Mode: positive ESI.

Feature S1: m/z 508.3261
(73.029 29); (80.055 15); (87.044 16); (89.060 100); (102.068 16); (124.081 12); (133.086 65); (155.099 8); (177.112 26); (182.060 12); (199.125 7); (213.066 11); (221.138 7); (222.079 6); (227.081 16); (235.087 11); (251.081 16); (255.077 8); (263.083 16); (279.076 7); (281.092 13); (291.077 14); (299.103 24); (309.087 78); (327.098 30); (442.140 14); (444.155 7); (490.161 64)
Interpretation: Small ions: 89.060 C4H9O2+, 87.044 C4H7O2+, 73.029 C3H5O2+. Observed at 139 s.

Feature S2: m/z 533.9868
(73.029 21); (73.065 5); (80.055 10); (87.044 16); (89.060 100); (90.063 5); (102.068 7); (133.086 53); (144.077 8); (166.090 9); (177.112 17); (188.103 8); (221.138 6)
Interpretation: Small ions: 144.077 C5H10N3O2+, 89.060 C4H9O2+, 87.044 C4H7O2+, 73.065 C4H9O+, 73.029 C3H5O2+. Observed at 140 s.

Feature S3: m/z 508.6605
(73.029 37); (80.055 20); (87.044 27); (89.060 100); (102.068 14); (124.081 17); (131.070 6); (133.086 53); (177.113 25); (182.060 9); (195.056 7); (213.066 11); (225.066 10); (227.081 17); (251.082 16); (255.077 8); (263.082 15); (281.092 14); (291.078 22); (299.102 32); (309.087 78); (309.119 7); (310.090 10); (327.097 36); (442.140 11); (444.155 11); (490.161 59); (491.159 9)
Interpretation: Small ions: 131.070 C6H11O3+, 89.060 C4H9O2+, 87.044 C4H7O2+, 73.029 C3H5O2+. Observed at 140 s.

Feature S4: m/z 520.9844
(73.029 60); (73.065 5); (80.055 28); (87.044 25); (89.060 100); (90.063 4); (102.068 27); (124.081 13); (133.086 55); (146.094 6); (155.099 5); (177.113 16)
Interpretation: Small ions: 89.060 C4H9O2+, 87.044 C4H7O2+, 73.065 C4H9O+, 73.029 C3H5O2+. Observed at 140 s.

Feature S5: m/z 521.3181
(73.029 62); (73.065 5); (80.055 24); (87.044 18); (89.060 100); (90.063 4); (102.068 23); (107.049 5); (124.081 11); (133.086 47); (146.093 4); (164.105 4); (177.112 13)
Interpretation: Small ions: 107.049 C7H7O+, 89.060 C4H9O2+, 87.044 C4H7O2+, 73.029 C3H5O2+. Observed at 140 s.

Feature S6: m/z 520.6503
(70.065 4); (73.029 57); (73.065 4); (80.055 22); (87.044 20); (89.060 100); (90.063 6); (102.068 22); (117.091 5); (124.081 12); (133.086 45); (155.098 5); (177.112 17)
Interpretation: Small ions: 117.091 C6H13O2+, 89.060 C4H9O2+, 87.044 C4H7O2+, 73.029 C3H5O2+. Observed at 141 s.

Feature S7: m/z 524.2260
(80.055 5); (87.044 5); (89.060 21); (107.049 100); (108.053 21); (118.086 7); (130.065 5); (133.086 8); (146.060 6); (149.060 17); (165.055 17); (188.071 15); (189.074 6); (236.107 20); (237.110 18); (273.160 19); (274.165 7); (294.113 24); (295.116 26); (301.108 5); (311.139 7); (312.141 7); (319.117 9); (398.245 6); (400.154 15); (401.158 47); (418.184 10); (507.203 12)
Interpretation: Small ions: 130.065 C9H8N+, 118.086 C5H12NO2+, 107.049 C7H7O+, 89.060 C4H9O2+. Candidate ion formulas, none certain: C25H38N3O5S2+ 0.34. Observed at 142 s.

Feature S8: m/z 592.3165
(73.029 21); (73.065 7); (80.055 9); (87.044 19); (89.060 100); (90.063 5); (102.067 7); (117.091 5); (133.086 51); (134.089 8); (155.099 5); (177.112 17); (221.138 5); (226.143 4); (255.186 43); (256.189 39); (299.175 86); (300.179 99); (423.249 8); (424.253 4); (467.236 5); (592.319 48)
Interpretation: Small ions: 117.091 C6H13O2+, 89.060 C4H9O2+, 87.044 C4H7O2+, 73.065 C4H9O+, 73.029 C3H5O2+. Observed at 144 s.

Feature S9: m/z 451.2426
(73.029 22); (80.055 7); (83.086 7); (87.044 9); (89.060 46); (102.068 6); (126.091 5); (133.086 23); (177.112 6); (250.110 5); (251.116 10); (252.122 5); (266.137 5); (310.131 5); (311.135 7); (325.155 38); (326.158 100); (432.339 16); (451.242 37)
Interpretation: Small ions: 126.091 C7H12NO+, 89.060 C4H9O2+, 87.044 C4H7O2+, 83.086 C6H11+, 73.029 C3H5O2+. Observed at 145 s.

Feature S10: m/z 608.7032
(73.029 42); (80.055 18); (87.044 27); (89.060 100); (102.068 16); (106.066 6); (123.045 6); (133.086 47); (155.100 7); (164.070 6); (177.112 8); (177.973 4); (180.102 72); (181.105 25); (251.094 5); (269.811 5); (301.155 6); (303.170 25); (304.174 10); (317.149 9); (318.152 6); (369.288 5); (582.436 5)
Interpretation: Small ions: 123.045 C7H7O2+, 106.066 C7H8N+, 89.060 C4H9O2+, 87.044 C4H7O2+, 73.029 C3H5O2+. Observed at 147 s.

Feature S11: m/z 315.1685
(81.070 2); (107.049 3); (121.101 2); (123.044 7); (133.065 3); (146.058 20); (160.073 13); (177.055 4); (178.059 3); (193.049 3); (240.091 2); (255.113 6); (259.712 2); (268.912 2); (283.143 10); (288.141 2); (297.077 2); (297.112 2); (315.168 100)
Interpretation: Tentative composition C16H24N2NaO3+. Observed at 149 s.
Assigned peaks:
81.070 C6H9+
107.049 C7H7O+
123.044 C7H7O2+ loss of C9H17N2NaO
133.065 C9H9O+ loss of C7H15N2NaO2
146.058 C7H9NNaO+ loss of C9H15NO2
160.073 C8H11NNaO+ loss of C8H13NO2
177.055 C10H9O3+ loss of C6H15N2Na
283.143 C15H20N2NaO2+ loss of CH4O
315.168 precursor

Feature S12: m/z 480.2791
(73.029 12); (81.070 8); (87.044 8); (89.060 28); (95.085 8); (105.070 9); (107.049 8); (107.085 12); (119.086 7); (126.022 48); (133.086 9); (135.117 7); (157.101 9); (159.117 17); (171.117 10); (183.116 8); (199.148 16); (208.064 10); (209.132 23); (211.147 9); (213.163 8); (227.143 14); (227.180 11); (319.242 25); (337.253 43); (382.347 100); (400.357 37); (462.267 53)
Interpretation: Ion formula C26H42NO5S+; adduct and structure open. Observed at 150 s.
Assigned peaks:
73.029 C3H5O2+
81.070 C6H9+
87.044 C4H7O2+
95.085 C7H11+
105.070 C8H9+
107.049 C7H7O+
107.085 C8H11+
119.086 C9H11+
126.022 C2H8NO3S+
157.101 C12H13+
159.117 C12H15+
171.117 C13H15+
183.116 C14H15+
199.148 C15H19+
208.064 C7H14NO4S+
209.132 C16H17+
211.147 C16H19+
213.163 C16H21+
227.143 C16H19O+
227.180 C17H23+
319.242 C24H31+ loss of C2H11NO5S
337.253 C24H33O+ loss of C2H9NO4S
462.267 C26H40NO4S+ loss of H2O

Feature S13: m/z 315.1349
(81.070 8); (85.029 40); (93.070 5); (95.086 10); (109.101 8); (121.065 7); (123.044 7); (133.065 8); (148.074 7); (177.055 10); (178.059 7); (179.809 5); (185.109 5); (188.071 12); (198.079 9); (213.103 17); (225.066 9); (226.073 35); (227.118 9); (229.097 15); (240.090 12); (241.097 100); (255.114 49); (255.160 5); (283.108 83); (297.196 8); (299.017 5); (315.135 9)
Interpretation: Ion C17H19N2O4+, likely [M+H]+ of C17H18N2O4; structure open. Observed at 153 s.
Ranked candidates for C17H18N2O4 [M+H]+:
DMCM, CCc1c(C(=O)OC)ncc2[nH]c3cc(OC)c(OC)cc3c12, p=0.30
COC(=O)C=C1c2[nH]c3cc(OC)ccc3c2CCN1C(C)=O, p=0.24
COC(=O)CCc1ncc(OC)c2c1[nH]c1c(OC)cccc12 (in silico), p=0.04
none of these, p=0.42
Assigned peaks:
81.070 C6H9+
85.029 C4H5O2+
93.070 C7H9+
95.086 C7H11+
109.101 C8H13+
121.065 C8H9O+ loss of C9H10N2O3
123.044 C7H7O2+ loss of C10H12N2O2
133.065 C9H9O+ loss of C8H10N2O3
177.055 C10H9O3+ loss of C7H10N2O
188.071 C11H10NO2+ loss of C6H9NO2
213.103 C13H13N2O+ loss of C4H6O3
225.066 C13H9N2O2+ loss of C4H10O2
226.073 C13H10N2O2+•
227.118 C14H15N2O+ loss of C3H4O3
229.097 C13H13N2O2+ loss of C4H6O2
240.090 C14H12N2O2+•
241.097 C14H13N2O2+ loss of C3H6O2
255.114 C15H15N2O2+ loss of C2H4O2
283.108 C16H15N2O3+ loss of CH4O
315.135 precursor

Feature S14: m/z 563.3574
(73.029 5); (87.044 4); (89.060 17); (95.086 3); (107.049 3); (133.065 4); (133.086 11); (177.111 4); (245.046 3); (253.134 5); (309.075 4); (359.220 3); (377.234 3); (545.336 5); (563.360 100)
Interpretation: Small ions: 107.049 C7H7O+, 95.086 C7H11+, 89.060 C4H9O2+, 87.044 C4H7O2+, 73.029 C3H5O2+. Observed at 153 s.

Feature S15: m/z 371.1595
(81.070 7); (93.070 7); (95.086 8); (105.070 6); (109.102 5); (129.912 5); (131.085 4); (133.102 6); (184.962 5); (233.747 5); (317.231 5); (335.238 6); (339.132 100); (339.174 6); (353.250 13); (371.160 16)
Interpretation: Precursor loses CH4O to 339.132. Small ions: 105.070 C8H9+, 95.086 C7H11+, 93.070 C7H9+, 81.070 C6H9+. Observed at 156 s.

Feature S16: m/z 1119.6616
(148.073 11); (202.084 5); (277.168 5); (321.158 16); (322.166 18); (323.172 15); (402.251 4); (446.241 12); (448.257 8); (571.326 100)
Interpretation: Ion formula C64H88N8NaO8+; adduct and structure open. Another ion of the same compound would help confirm this. Much of the strong signal is not assigned to this ion. Observed at 163 s.

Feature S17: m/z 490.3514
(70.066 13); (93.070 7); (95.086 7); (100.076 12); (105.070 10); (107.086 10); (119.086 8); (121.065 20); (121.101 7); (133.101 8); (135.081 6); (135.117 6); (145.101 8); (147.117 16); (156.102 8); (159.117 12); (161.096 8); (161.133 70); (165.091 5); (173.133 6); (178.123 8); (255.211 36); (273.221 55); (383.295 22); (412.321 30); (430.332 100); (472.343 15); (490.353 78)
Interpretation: Ion C29H48NO5+, likely [M+H]+ of C29H47NO5; structure open. Class: Steroids and steroid derivatives. Observed at 163 s.
Ranked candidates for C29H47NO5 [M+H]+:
CC(=O)OC1CC(CO)CNC12OC1CC3C4CCC5CC(O)CCC5(C)C4CCC3(C)C1C2C (in silico), p=0.15
CC(=O)OC1CCC2(C)C(CCC3C2CCC2(C)C3CC3OC4(NCC(CO)CC4O)C(C)C32)C1 (in silico), p=0.03
none of these, p=0.82
Assigned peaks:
70.066 C4H8N+
93.070 C7H9+
95.086 C7H11+
100.076 C5H10NO+
105.070 C8H9+
107.086 C8H11+
119.086 C9H11+
121.065 C8H9O+
135.081 C9H11O+
145.101 C11H13+
147.117 C11H15+
156.102 C8H14NO2+
159.117 C12H15+
161.096 C11H13O+
161.133 C12H17+
165.091 C10H13O2+
173.133 C13H17+
178.123 C11H16NO+
255.211 C19H27+
273.221 C19H29O+
383.295 C26H39O2+ loss of C3H9NO3
412.321 C27H42NO2+ loss of C2H6O3
430.332 C27H44NO3+ loss of C2H4O2
472.343 C29H46NO4+ loss of H2O
490.353 precursor

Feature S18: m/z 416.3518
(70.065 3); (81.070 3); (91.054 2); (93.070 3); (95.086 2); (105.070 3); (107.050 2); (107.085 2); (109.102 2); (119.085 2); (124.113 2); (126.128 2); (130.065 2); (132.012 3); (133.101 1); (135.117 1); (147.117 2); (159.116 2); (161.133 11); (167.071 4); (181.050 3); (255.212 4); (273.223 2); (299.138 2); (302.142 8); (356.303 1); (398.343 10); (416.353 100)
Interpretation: [M+H]+ of C27H45NO2; probably Tomatidine, CC1CCC2(NC1)OC1CC3C4CCC5CC(O)CCC5(C)C4CCC3(C)C1C2C or a near isomer. Observed at 167 s.
Ranked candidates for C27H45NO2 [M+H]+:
Tomatidine, CC1CCC2(NC1)OC1CC3C4CCC5CC(O)CCC5(C)C4CCC3(C)C1C2C, p=0.45
none of these, p=0.55
Assigned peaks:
70.065 C4H8N+
81.070 C6H9+
91.054 C7H7+
93.070 C7H9+
95.086 C7H11+
105.070 C8H9+
107.050 C7H7O+
107.085 C8H11+
109.102 C8H13+
119.085 C9H11+
124.113 C8H14N+
126.128 C8H16N+
130.065 C9H8N+
147.117 C11H15+
159.116 C12H15+
161.133 C12H17+
255.212 C19H27+ loss of C8H19NO2
398.343 C27H44NO+ loss of H2O
416.353 precursor

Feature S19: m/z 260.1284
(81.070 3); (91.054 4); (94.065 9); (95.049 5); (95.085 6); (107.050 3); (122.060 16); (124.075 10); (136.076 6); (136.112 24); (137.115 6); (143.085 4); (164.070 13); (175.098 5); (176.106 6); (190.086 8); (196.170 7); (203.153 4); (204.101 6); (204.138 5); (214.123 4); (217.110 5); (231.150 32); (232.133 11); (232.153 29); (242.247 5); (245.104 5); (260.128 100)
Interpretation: Ion C15H18NO3+, likely [M+H]+ of C15H17NO3; structure open. Observed at 171 s.
Assigned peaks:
81.070 C6H9+ loss of C9H9NO3
91.054 C7H7+ loss of C8H11NO3
94.065 C6H8N+ loss of C9H10O3
95.049 C6H7O+ loss of C9H11NO2
95.085 C7H11+ loss of C8H7NO3
107.050 C7H7O+ loss of C8H11NO2
122.060 C7H8NO+ loss of C8H10O2
124.075 C7H10NO+ loss of C8H8O2
136.076 C8H10NO+ loss of C7H8O2
136.112 C9H14N+ loss of C6H4O3
143.085 C11H11+ loss of C4H7NO3
164.070 C9H10NO2+ loss of C6H8O
176.106 C11H14NO+ loss of C4H4O2
190.086 C11H12NO2+ loss of C4H6O
204.138 C13H18NO+ loss of C2O2
214.123 C14H16NO+ loss of CH2O2
217.110 C13H15NO2+•
232.133 C14H18NO2+ loss of CO
260.128 precursor

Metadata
Organisms in the study include: Homo sapiens, Solanum lycopersicum
MS platform: Q Exactive
Extract: 70/30 methanol/water, SPE
Method: C18-RTshift chromatography, positive mode, Q Exactive
Material: mixture of extracts
Group: mixture percent fecal 1_fecal 2_tomato_serum: 20_40_20_20
Title: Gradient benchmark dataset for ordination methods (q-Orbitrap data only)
